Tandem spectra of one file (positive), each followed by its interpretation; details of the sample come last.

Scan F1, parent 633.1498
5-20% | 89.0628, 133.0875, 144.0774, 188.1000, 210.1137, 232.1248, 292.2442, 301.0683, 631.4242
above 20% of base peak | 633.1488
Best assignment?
No annotation. It comes off at 8.0 min.

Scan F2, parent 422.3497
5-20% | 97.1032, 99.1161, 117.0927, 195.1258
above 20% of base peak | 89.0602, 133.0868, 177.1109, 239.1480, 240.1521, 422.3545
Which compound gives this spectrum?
Fragments with one fitting formula: 99.1161 C7H15+, 89.0602 C4H9O2+. Commonly read as 89.0602 (polyethylene glycol unit), though other structures fit. It comes off at 6.7 min.

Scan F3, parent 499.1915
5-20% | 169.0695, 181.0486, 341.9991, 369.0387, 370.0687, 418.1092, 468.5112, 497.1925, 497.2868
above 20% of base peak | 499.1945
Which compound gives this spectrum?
Best ion formula, uncertain: C25H32NaO9+. This scan alone may not settle the call. It comes off at 3.1 min.

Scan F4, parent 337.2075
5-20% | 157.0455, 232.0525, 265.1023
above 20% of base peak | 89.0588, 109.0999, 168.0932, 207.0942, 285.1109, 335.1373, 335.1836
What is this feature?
Fragments with one fitting formula: 89.0588 C4H9O2+. Commonly read as 89.0588 (polyethylene glycol unit), though other structures fit. It comes off at 3.6 min.
